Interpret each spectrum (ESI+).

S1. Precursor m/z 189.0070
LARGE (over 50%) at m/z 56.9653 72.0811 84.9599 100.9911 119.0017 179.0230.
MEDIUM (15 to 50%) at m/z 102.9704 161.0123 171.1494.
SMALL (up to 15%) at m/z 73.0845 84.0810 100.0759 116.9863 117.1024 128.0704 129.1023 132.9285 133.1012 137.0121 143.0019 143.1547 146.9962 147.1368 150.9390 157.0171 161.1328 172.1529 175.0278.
Probably not a sample metabolite as such: calcium adduct ion, CaC5H9O5+.

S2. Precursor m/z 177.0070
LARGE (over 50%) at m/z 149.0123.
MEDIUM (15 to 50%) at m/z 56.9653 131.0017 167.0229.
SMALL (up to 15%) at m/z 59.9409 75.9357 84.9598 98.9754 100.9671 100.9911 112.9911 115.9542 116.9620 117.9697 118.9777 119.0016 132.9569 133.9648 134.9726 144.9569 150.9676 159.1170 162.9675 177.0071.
Probably not a sample metabolite as such: calcium adduct ion, CaC4H9O5+.

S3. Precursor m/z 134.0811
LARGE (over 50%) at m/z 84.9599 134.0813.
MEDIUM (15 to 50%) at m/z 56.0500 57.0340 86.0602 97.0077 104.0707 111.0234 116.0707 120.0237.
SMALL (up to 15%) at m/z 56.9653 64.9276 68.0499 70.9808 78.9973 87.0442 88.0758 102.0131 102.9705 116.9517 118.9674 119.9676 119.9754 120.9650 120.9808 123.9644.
Ion C5H12NO3+, likely [M+H]+ of C5H11NO3; structure open.

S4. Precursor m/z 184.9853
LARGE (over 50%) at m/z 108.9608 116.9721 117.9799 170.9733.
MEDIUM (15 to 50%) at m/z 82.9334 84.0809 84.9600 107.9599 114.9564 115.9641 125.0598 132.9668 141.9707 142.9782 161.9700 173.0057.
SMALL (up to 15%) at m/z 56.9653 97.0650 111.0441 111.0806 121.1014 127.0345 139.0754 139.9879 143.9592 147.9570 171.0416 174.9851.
Reads as inorganic or metal-containing ion.

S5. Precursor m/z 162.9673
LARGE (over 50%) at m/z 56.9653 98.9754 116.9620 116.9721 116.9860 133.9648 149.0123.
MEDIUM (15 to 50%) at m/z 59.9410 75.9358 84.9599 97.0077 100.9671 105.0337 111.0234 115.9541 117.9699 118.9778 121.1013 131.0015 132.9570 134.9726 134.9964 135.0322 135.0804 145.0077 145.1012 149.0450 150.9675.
Tentative composition C2H4NaO5S+. Some main peaks are unassigned, so the spectrum may be mixed.

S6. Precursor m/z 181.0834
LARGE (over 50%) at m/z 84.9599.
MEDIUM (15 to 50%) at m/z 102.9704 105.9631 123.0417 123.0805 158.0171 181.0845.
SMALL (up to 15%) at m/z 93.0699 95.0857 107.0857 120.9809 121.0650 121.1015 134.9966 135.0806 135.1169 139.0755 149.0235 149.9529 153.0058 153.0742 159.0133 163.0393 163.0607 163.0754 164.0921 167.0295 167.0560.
Tentative composition C8H14NaO3+. This spectrum alone may not be enough to confirm it. Some main peaks are unassigned, so the spectrum may be mixed.

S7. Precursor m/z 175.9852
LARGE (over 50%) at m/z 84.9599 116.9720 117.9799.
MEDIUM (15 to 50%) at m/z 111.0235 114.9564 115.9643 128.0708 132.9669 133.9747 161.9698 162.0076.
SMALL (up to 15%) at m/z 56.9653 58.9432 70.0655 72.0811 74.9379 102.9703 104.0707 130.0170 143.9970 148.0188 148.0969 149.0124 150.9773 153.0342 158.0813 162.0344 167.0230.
Reads as inorganic or metal-containing ion.

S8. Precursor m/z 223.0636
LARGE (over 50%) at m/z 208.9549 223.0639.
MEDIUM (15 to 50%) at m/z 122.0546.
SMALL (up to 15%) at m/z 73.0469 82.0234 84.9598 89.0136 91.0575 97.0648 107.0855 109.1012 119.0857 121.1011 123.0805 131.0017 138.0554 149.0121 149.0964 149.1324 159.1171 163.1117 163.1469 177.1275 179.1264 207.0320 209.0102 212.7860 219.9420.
Low-mass fragments fit 119.0857 C9H11+, 107.0855 C8H11+, 97.0648 C6H9O+.

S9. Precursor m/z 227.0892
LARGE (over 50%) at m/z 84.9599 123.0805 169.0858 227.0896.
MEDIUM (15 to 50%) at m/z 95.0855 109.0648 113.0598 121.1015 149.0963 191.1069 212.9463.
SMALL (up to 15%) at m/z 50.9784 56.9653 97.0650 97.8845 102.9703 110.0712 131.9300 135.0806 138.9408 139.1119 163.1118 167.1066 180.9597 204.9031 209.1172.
Low-mass fragments fit 113.0598 C6H9O2+, 110.0712 C5H8N3+, 97.0650 C6H9O+, 95.0855 C7H11+.

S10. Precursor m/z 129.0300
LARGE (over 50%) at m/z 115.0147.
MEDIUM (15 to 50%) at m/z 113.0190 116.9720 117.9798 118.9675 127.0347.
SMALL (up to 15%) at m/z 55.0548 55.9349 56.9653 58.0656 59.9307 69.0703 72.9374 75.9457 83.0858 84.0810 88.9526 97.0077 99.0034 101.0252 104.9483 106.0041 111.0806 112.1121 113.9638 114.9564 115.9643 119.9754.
No annotation.

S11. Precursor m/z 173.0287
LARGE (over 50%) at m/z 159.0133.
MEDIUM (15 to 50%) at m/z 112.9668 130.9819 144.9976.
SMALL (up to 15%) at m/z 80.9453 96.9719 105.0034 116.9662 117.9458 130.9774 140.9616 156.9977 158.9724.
Reads as inorganic or metal-containing ion.

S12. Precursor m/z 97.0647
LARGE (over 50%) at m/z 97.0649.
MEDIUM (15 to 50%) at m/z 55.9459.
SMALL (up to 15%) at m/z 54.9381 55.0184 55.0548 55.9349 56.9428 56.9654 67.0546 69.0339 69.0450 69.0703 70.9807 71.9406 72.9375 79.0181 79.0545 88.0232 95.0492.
Ion formula C6H9O+; adduct and structure open.

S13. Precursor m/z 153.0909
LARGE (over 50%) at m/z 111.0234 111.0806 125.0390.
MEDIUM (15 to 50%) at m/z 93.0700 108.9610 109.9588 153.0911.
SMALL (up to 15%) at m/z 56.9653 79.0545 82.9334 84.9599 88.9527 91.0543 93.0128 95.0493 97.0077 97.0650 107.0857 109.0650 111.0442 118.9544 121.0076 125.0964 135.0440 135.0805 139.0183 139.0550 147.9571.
Ion formula C9H13O2+; adduct and structure open. Some main peaks are unassigned, so the spectrum may be mixed.

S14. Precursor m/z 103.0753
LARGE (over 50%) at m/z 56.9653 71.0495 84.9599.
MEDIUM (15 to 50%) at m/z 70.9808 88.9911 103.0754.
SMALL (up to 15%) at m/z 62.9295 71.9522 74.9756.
Ion C5H11O2+, likely [M+H]+ of C5H10O2; structure open. Some main peaks are unassigned, so the spectrum may be mixed.

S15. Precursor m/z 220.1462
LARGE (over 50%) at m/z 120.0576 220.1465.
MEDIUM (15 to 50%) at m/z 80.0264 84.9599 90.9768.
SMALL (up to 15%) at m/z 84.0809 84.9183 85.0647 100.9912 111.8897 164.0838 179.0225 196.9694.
Ion C11H23ClNO+, likely [M+H]+ of C11H22ClNO; structure open.
Structure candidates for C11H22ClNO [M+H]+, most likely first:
  18% CC1(C)CC(O)CC(C)(C)N1CCCl (in silico)
  82% not listed
Peak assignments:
  80.0264 = C2H7ClN+ (C9H16O lost)
  84.0809 = C5H10N+ (C6H13ClO lost)
  85.0647 = C5H9O+ (C6H14ClN lost)
  120.0576 = C5H11ClN+ (C6H12O lost)
  164.0838 = C7H15ClNO+ (C4H8 lost)
  220.1465 = precursor

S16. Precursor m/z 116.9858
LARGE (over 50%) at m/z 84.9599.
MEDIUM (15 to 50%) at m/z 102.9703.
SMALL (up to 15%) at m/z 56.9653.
Reads as inorganic or metal-containing ion.

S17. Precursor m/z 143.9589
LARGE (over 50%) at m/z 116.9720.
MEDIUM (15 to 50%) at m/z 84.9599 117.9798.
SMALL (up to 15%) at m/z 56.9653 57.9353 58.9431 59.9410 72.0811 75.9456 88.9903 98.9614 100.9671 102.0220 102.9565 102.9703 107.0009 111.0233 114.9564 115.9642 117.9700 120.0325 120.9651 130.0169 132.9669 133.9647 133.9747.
Reads as inorganic or metal-containing ion.

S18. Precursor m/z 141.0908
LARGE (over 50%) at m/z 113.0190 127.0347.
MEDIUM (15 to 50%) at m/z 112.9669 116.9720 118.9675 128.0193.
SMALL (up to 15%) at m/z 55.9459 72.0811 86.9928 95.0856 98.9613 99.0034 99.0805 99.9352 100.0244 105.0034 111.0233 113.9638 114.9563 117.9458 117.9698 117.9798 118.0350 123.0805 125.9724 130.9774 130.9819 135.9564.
Tentative composition C8H13O2+. Some main peaks are unassigned, so the spectrum may be mixed.

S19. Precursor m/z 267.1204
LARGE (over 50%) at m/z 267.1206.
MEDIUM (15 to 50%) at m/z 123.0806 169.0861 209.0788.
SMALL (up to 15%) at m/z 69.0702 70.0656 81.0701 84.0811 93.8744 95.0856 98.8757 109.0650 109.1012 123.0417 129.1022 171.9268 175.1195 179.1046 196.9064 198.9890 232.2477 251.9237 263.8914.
Low-mass fragments fit 169.0861 C9H13O3+, 129.1022 C6H13N2O+, 123.0806 C8H11O+, 109.1012 C8H13+, 109.0650 C7H9O+, 95.0856 C7H11+, 84.0811 C5H10N+, 81.0701 C6H9+, 70.0656 C4H8N+, 69.0702 C5H9+. Possible markers: 84.0811 (lysine or pipecolate immonium), 70.0656 (proline immonium). Candidate ion formulas, none certain: C10H15N6O3+, score 0.08.

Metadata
Instrument: Q Exactive
Preparation in this study: Chemical standards in a well plate, analysed on a Q Exactive in positive mode.
Run type: standard
Method: Q Exactive, positive mode
Dataset: MSMS-Chooser - GNPS00001
Repository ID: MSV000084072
